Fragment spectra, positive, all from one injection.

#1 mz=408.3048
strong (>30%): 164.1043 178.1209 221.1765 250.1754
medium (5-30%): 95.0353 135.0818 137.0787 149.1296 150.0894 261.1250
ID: By mass alone: 135.0818 C9H11O+. RT = 557 s

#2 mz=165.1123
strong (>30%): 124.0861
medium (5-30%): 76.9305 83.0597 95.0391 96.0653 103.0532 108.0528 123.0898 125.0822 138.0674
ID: Tentative composition C8H13N4+. A better scan would help confirm this. Confidence 0.65. RT = 567 s.
Assigned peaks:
m/z 83.0597 C4H7N2+ (C4H6N2 lost)
m/z 124.0861 C6H10N3+ (C2H3N lost)
m/z 125.0822 C5H9N4+ (C3H4 lost)

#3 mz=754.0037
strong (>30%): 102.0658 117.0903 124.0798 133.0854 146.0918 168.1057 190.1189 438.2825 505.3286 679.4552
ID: By mass alone: 146.0918 C5H12N3O2+. RT = 568 s

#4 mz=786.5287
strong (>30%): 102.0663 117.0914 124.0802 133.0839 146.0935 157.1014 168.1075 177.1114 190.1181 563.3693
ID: By mass alone: 157.1014 C12H13+. RT = 579 s

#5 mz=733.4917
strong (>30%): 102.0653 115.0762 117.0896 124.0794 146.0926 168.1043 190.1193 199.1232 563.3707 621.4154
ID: By mass alone: 102.0653 C3H8N3O+. RT = 584 s

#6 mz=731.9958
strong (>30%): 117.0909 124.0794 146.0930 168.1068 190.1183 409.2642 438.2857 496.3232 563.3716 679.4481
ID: Unknown. RT = 587 s

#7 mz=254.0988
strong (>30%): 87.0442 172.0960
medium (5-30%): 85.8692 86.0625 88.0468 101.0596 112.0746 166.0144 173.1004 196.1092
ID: By mass alone: 87.0442 C4H7O2+. RT = 588 s

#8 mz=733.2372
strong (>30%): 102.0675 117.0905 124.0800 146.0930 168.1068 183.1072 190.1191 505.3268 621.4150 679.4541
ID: Not annotated. RT = 588 s

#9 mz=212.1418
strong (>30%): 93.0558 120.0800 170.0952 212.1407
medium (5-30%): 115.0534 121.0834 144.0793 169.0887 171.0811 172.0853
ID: Precursor loses C3H6 to 170.0952, C5H8 to 144.0793. RT = 591 s

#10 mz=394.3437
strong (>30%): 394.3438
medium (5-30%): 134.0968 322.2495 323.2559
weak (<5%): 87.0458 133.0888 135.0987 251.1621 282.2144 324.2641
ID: The ion is C28H44N+. A better scan would help confirm this. RT = 608 s

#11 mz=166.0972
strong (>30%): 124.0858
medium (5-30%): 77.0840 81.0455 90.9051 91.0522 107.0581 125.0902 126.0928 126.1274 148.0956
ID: C8H12N3O+; most likely C8H11N3O as [M+H]+. No structure assigned. Confidence 0.77. RT = 624 s.
Candidates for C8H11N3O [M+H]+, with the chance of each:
CC(=O)Nc1ccc(C)c(N)n1 (in silico) 0.06
CC(=O)Nc1nc(N)ccc1C (in silico) 0.04
CC(=O)Nc1cc(C)cc(N)n1 (in silico) 0.03
other 0.87
Assigned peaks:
m/z 81.0455 C4H5N2+ (C4H7NO lost)
m/z 124.0858 C6H10N3+ (C2H2O lost)

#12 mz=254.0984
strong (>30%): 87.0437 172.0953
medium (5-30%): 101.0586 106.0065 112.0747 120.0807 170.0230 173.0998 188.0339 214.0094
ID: By mass alone: 87.0437 C4H7O2+. RT = 650 s

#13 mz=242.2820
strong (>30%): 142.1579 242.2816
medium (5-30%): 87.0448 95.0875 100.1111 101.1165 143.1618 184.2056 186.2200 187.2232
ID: Precursor loses C4H8 to 186.2200. By mass alone: 142.1579 C9H20N+, 100.1111 C6H14N+. Formula candidates: C16H36N+, score 0.13. RT = 656 s

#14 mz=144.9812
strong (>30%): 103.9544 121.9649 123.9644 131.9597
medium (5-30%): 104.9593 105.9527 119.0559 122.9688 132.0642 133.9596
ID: Likely inorganic or metal-containing ion. Confidence 0.80. RT = 660 s

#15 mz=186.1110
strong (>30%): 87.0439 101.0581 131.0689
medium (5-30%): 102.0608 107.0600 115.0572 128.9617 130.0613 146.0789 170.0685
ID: Tentative composition C9H16NO3+. A better scan would help confirm this. Much of the strong signal is not assigned to this ion. RT = 660 s

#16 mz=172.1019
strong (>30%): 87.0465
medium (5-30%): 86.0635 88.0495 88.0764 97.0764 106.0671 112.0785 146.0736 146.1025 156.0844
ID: By mass alone: 97.0764 C5H9N2+. RT = 661 s

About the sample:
Acquired on: maXis
Study design: Bacillus subtilis and Bacillus pumilus were inoculated with maize seed coat in soil and agar, and the rhizosphere was extracted with 80% methanol. The design compares inoculated samples with an LB-only control and soil-and-agar background.
Run type: blank
Method: C18 column, positive mode, maXis
Data set: 2015 10 05 BacilliInteractions
